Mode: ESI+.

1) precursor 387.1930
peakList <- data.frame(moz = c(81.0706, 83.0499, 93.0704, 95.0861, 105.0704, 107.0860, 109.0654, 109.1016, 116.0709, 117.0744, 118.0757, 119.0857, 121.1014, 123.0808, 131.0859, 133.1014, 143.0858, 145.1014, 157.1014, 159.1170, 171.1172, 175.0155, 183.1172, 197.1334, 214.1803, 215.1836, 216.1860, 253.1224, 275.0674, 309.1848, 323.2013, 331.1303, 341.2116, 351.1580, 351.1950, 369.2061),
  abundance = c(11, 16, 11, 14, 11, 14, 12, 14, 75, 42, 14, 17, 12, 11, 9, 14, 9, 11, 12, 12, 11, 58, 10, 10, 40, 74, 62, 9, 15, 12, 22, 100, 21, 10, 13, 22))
Tentative composition C21H32KO4+. This scan alone may not settle the call. Retention 9.6 min.

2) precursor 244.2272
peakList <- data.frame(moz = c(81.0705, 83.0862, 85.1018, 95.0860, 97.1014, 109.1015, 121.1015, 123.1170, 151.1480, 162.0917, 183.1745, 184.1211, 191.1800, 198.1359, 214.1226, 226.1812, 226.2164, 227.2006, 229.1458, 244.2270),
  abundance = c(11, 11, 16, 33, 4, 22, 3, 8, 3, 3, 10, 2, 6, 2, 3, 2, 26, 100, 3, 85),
  ion = c("C6H9+", "C6H11+", "C6H13+", "C7H11+", NA, "C8H13+", NA, "C9H15+", NA, NA, "C12H23O+ loss of C2H7NO", NA, "C14H23+ loss of 2 H2O + NH3", NA, NA, NA, "C14H28NO+ loss of H2O", "C14H27O2+ loss of NH3", NA, "C14H30NO2+ precursor"))
Tentatively N-lauroylethanolamine, CCCCCCCCCCCC(=O)NCCO or a related isomer (C14H29NO2, [M+H]+). Likely class: Organonitrogen compounds. Confidence 0.51. Retention 9.8 min.
Ranked candidates for C14H29NO2 [M+H]+: N-lauroylethanolamine, CCCCCCCCCCCC(=O)NCCO (0.51); N-(3-hydroxypropyl)undecanamide, CCCCCCCCCCC(=O)NCCCO (0.11); 2-aminoethyl dodecanoate, CCCCCCCCCCCC(=O)OCCN (0.05); none of these (0.33)

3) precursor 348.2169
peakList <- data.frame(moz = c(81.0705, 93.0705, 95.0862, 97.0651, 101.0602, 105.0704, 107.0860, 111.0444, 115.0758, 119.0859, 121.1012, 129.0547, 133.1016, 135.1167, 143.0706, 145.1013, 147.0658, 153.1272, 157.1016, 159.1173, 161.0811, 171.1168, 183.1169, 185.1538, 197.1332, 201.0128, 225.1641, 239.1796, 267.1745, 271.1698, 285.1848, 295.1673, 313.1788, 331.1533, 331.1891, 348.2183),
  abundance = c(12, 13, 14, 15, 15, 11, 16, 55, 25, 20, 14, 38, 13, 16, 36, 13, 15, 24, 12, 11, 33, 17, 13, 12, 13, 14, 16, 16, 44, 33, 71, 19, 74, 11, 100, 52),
  ion = c("C6H9+", "C7H9+", "C7H11+", "C6H9O+", "C5H9O2+", "C8H9+", "C8H11+", "C6H7O2+", "C6H11O2+", "C9H11+", "C9H13+", "C6H9O3+", "C10H13+", "C10H15+", "C7H11O3+", "C11H13+", "C6H11O4+", "C10H17O+", "C12H13+", "C12H15+", "C7H13O4+", "C13H15+", "C14H15+", "C11H21O2+", "C15H17+", NA, "C17H21+", "C18H23+", "C19H23O+ loss of CH7NO3", "C18H23O2+ loss of C2H7NO2", NA, NA, NA, NA, NA, "C20H30NO4+ precursor"))
C20H30NO4+; most likely C20H26O4 as [M+NH4]+. No structure assigned. Confidence 0.72. Retention 9.7 min.

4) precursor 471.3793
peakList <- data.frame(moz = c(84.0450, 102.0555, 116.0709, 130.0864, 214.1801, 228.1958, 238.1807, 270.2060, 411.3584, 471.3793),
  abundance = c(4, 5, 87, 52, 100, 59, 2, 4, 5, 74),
  ion = c("C4H6NO+", "C4H8NO2+", "C5H10NO2+", "C6H12NO2+", "C12H24NO2+", "C13H26NO2+", NA, NA, "C24H47N2O3+ loss of C2H4O2", "C26H51N2O5+ precursor"))
C26H51N2O5+; most likely C26H50N2O5 as [M+H]+. No structure assigned. Likely class: Carboxylic acids and derivatives. Confidence 0.85. Retention 9.7 min.

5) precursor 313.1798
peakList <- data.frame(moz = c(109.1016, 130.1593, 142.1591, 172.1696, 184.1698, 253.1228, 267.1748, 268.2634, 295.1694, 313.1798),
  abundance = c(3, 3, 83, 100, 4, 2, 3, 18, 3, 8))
Ion formula C20H25O3+; adduct and structure open. This scan alone may not settle the call. Much of the strong signal is not assigned to this ion. Retention 9.7 min.

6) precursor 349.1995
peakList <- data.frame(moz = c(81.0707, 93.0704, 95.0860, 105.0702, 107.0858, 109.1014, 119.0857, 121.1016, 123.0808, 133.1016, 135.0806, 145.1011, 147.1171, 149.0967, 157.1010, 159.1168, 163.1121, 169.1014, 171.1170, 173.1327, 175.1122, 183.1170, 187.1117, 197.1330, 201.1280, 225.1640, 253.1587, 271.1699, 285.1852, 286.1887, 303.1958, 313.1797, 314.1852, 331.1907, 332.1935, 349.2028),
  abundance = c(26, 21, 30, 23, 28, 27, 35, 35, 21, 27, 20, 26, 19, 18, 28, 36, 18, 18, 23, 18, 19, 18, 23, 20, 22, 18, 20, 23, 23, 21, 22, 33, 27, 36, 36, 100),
  ion = c("C6H9+", "C7H9+", "C7H11+", "C8H9+", "C8H11+", "C8H13+", "C9H11+", "C9H13+", "C8H11O+", "C10H13+", "C9H11O+", "C11H13+", "C11H15+", "C10H13O+", "C12H13+", "C12H15+", "C11H15O+", "C13H13+", "C13H15+", "C13H17+", "C12H15O+", "C14H15+", "C13H15O+", "C15H17+", "C14H17O+", "C17H21+", "C18H21O+ loss of C2H8O4", "C18H23O2+ loss of C2H6O3", "C19H25O2+ loss of CH2O2 + H2O", NA, "C19H27O3+ loss of CH2O2", NA, NA, "C20H27O4+ loss of H2O", NA, "C20H29O5+ precursor"))
C20H29O5+; most likely C20H28O5 as [M+H]+. No structure assigned. Confidence 0.85. Retention 9.8 min.

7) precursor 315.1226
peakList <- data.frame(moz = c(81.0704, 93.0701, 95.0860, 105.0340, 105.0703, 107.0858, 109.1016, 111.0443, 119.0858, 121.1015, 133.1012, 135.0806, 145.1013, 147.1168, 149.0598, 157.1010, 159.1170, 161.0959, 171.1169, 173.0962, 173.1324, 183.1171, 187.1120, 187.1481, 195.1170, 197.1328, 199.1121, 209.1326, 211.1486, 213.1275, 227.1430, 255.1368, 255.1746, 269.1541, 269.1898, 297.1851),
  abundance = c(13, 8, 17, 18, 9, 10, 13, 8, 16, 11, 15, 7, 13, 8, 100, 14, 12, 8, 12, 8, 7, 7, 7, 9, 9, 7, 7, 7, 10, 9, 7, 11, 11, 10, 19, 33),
  ion = c("C6H9+", "C7H9+", "C7H11+", "C7H5O+", "C8H9+", "C8H11+", "C8H13+", "C6H7O2+", "C9H11+", "C9H13+", "C10H13+", "C9H11O+", "C11H13+", "C11H15+", "C9H9O2+", "C12H13+", "C12H15+", "C11H13O+", "C13H15+", "C12H13O+", NA, "C14H15+", "C13H15O+", NA, "C15H15+", "C15H17+", "C14H15O+", "C16H17+", NA, "C15H17O+", "C16H19O+ loss of C2O4", NA, NA, NA, NA, NA))
Likely Diethylene glycol dibenzoate, O=C(OCCOCCOC(=O)c1ccccc1)c1ccccc1 or a close isomer (C18H18O5, [M+H]+). Confidence 0.76. Retention 9.9 min.
Ranked candidates for C18H18O5 [M+H]+: Diethylene glycol dibenzoate, O=C(OCCOCCOC(=O)c1ccccc1)c1ccccc1 (0.29); none of these (0.71)

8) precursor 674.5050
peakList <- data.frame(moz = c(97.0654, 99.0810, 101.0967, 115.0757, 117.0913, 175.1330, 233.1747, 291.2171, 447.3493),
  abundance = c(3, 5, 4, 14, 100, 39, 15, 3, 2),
  ion = c(NA, "C6H11O+", NA, "C6H11O2+", "C6H13O2+", "C9H19O3+", "C12H25O4+", NA, NA))
[M+NH4]+ of C33H68O12, probably PPG (11), CC(O)COC(C)COC(C)COC(C)COC(C)COC(C)COC(C)COC(C)COC(C)COC(C)COC(C)CO. Likely class: Organooxygen compounds. Confidence 0.71. Retention 9.6 min.
Ranked candidates for C33H68O12 [M+NH4]+: PPG (11), CC(O)COC(C)COC(C)COC(C)COC(C)COC(C)COC(C)COC(C)COC(C)COC(C)COC(C)CO (0.71); none of these (0.29)

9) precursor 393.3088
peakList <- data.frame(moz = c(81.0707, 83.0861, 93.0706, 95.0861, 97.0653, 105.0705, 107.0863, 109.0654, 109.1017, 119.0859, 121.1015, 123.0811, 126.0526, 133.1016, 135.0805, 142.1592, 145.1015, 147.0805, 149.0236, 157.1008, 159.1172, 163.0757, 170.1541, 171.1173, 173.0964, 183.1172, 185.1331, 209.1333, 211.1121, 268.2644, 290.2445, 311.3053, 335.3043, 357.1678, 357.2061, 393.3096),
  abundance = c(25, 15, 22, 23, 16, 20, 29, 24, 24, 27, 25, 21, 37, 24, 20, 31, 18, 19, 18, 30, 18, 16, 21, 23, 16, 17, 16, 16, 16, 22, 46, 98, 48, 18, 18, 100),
  ion = c("C6H9+", "C6H11+", "C7H9+", "C7H11+", "C6H9O+", "C8H9+", "C8H11+", "C7H9O+", "C8H13+", "C9H11+", "C9H13+", "C8H11O+", "C4H9NNaO2+", "C10H13+", "C9H11O+", "C9H20N+", "C11H13+", "C10H11O+", NA, "C12H13+", "C12H15+", "C10H11O2+", "C10H20NO+", "C13H15+", "C12H13O+", "C14H15+", "C14H17+", NA, NA, "C17H34NO+", NA, NA, "C19H40N2NaO+ loss of C2H2O2", NA, NA, "C21H42N2NaO3+ precursor"))
Tentative composition C21H42N2NaO3+. This scan alone may not settle the call. Confidence 0.69. Retention 9.6 min.

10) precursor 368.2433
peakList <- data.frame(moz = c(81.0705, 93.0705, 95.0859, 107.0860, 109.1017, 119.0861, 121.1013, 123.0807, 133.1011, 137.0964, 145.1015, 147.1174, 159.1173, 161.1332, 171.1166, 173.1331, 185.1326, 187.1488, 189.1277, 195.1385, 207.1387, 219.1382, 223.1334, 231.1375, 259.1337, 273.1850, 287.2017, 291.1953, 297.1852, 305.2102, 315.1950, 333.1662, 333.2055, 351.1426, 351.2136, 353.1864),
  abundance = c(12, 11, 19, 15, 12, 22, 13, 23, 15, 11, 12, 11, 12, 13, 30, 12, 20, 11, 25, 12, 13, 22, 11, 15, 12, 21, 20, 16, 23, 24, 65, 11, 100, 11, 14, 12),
  ion = c("C6H9+", "C7H9+", "C7H11+", "C8H11+", "C8H13+", "C9H11+", "C9H13+", "C8H11O+", "C10H13+", "C9H13O+", "C11H13+", "C11H15+", "C12H15+", "C12H17+", "C13H15+", "C13H17+", "C14H17+", "C14H19+", "C13H17O+", "C12H19O2+", "C13H19O2+", "C14H19O2+", "C13H19O3+", NA, NA, "C18H25O2+ loss of C2H9NO3", "C19H27O2+ loss of CH7NO3", NA, "C20H25O2+ loss of H9NO3", NA, NA, NA, NA, NA, NA, NA))
C20H34NO5+; most likely C20H30O5 as [M+NH4]+. No structure assigned. Confidence 0.99. Retention 9.8 min.

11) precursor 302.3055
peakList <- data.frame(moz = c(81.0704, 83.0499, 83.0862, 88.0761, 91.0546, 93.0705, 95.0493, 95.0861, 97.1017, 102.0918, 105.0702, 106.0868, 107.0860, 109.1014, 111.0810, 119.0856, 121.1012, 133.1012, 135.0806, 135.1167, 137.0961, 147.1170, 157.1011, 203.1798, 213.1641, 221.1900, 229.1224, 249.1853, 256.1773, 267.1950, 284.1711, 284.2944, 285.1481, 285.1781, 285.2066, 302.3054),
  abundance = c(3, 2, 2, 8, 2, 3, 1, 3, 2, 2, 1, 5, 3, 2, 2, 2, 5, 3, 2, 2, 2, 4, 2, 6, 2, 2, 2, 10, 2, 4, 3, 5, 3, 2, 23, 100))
Tentative composition C18H40NO2+. Retention 9.7 min.

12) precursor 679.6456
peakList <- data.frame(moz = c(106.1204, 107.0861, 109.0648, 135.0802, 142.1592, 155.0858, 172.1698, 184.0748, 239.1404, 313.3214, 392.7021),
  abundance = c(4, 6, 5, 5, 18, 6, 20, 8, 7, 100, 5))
Small ions: 172.1698 C10H22NO+, 155.0858 C12H11+, 142.1592 C9H20N+, 107.0861 C8H11+. Candidate ion formulas, none certain: C41H83N4O3+ 0.11. Retention 9.5 min.

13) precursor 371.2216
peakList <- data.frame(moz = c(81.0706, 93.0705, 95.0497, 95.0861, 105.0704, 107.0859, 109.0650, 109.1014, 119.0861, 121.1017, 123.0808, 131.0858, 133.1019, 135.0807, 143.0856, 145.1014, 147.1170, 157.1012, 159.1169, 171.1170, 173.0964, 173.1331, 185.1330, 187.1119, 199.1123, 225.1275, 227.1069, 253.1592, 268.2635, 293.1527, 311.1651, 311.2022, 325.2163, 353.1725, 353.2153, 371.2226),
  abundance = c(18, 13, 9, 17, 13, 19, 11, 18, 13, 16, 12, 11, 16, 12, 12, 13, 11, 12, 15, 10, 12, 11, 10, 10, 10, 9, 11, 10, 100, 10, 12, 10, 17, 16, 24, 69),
  ion = c("C6H9+", "C7H9+", "C6H7O+", "C7H11+", "C8H9+", "C8H11+", "C7H9O+", "C8H13+", "C9H11+", "C9H13+", "C8H11O+", "C10H11+", "C10H13+", "C9H11O+", "C11H11+", "C11H13+", "C11H15+", "C12H13+", "C12H15+", "C13H15+", "C12H13O+", "C13H17+", "C14H17+", "C13H15O+", "C14H15O+", "C16H17O+", "C15H15O2+", "C18H21O+", NA, NA, "C20H23O3+ loss of C3H8O", "C21H27O2+ loss of C2H4O2", "C22H29O2+ loss of CH2O2", NA, NA, "C23H31O4+ precursor"))
Ion formula C23H31O4+; adduct and structure open. Confidence 1.00. Retention 9.8 min.
Ranked candidates for C23H30O4 [M+H]+: Nestoron, C=C1CC2C3CCC4=CC(=O)CCC4C3CCC2(C)C1(OC(C)=O)C(C)=O (0.16); none of these (0.84)

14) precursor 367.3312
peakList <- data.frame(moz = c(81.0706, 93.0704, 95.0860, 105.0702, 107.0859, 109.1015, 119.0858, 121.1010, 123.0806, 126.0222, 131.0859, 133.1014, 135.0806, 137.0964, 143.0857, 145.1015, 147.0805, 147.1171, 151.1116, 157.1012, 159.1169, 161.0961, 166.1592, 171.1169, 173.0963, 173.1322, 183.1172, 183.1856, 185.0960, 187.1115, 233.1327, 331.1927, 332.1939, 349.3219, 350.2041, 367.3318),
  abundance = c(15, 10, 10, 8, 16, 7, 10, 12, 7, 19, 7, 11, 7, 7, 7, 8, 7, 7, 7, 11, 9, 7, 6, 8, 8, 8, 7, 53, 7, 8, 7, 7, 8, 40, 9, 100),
  ion = c("C6H9+", "C7H9+", "C7H11+", "C8H9+", "C8H11+", "C8H13+", "C9H11+", "C9H13+", "C8H11O+", NA, "C10H11+", "C10H13+", "C9H11O+", "C9H13O+", "C11H11+", "C11H13+", "C10H11O+", "C11H15+", "C10H15O+", "C12H13+", "C12H15+", "C11H13O+", "C11H20N+", "C13H15+", "C12H13O+", "C13H17+", "C14H15+", "C11H23N2+", NA, "C13H15O+", NA, NA, NA, "C22H41N2O+ loss of H2O", NA, "C22H43N2O2+ precursor"))
[M+H]+ of C22H42N2O2, probably 1,13-diazacyclotetracosane-2,14-dione, O=C1CCCCCCCCCCNC(=O)CCCCCCCCCCN1. This scan alone may not settle the call. Confidence 0.71. Retention 9.5 min.
Ranked candidates for C22H42N2O2 [M+H]+: 1,13-diazacyclotetracosane-2,14-dione, O=C1CCCCCCCCCCNC(=O)CCCCCCCCCCN1 (0.71); none of these (0.29)

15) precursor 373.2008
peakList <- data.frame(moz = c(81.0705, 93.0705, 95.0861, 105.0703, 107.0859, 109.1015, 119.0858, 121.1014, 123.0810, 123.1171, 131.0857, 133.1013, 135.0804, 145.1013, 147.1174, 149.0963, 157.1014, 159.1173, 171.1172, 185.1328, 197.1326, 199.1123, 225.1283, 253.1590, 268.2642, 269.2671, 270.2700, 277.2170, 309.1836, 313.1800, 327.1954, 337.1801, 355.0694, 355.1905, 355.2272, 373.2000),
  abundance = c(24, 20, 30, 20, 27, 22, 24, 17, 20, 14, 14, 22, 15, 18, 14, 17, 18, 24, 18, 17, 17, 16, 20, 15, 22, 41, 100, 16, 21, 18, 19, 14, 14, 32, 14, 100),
  ion = c("C6H9+", "C7H9+", "C7H11+", "C8H9+", "C8H11+", "C8H13+", "C9H11+", "C9H13+", "C8H11O+", "C9H15+", "C10H11+", "C10H13+", "C9H11O+", "C11H13+", "C11H15+", "C10H13O+", "C12H13+", "C12H15+", "C13H15+", "C14H17+", "C15H17+", "C14H15O+", "C16H17O+", "C18H21O+", NA, NA, NA, NA, NA, "C20H25O3+ loss of C2H4O2", NA, "C22H25O3+ loss of 2 H2O", NA, "C22H27O4+ loss of H2O", NA, "C22H29O5+ precursor"))
Tentative composition C22H29O5+. Confidence 0.88. Retention 9.6 min.

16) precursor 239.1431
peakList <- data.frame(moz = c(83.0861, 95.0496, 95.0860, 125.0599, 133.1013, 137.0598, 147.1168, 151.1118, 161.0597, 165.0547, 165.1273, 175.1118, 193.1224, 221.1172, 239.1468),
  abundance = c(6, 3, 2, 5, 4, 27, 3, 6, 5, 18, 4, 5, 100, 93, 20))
Tentative composition C17H19O+. This scan alone may not settle the call. Much of the strong signal is not assigned to this ion. Retention 9.9 min.

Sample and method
Source given for the study: environmental samples
MS platform: Q Exactive
Preparation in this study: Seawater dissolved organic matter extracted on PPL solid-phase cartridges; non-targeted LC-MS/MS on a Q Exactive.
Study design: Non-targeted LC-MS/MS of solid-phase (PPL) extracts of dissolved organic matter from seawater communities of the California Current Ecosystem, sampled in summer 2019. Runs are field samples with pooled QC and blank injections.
Extract: PPL solid-phase extraction
Setting: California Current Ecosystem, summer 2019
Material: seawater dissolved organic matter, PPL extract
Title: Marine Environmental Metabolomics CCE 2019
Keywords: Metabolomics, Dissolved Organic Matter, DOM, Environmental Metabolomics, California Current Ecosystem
